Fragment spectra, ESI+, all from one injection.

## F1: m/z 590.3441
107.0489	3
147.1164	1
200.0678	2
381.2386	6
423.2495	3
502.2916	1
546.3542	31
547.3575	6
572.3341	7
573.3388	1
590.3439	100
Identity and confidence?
Precursor loses H2O to 572.3341, CO2 to 546.3542. Ion C34H49NNaO6+, likely [M+Na]+ of C34H49NO6; structure open. This scan alone may not settle the call. Confidence 0.78. Observed at 377 s.

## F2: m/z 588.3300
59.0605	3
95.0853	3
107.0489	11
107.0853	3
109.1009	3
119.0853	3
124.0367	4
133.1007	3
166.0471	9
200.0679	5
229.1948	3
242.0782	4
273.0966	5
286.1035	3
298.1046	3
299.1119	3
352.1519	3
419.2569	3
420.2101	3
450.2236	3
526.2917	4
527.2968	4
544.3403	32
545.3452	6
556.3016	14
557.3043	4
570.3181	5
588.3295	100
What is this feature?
Precursor loses CO2 to 544.3403. Ion formula probably C34H47NNaO6+. Another ion of the same compound would help confirm this. Confidence 0.58. Observed at 381 s.

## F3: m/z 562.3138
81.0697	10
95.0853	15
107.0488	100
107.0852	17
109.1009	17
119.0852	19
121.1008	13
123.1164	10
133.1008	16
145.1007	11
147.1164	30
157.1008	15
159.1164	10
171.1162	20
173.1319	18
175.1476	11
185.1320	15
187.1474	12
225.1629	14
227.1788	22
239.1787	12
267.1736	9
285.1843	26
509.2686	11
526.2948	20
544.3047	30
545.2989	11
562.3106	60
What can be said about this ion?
Precursor loses H2O to 544.3047. Tentative formulas, best first: C34H44NO6+ (100% of fragment height); C26H48N3O8S+ (96% of fragment height). Under C34H44NO6+: assigned ions: 544.3047 C34H42NO5+, 526.2948 C34H40NO4+, 285.1843 C19H25O2+, 227.1788 C17H23+, 171.1162 C13H15+, 107.0488 C7H7O+. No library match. Observed at 384 s.

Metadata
Species: Alternaria
Instrument: Q Exactive
Study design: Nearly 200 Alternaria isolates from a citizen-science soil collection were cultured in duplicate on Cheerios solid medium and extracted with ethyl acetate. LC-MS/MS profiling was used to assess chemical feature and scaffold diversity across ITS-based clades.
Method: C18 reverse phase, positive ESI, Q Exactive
Material: fungal culture extract
Extract: ethyl acetate
Time: 3 weeks
Study: Chemical and Genetic Fungal Diversity
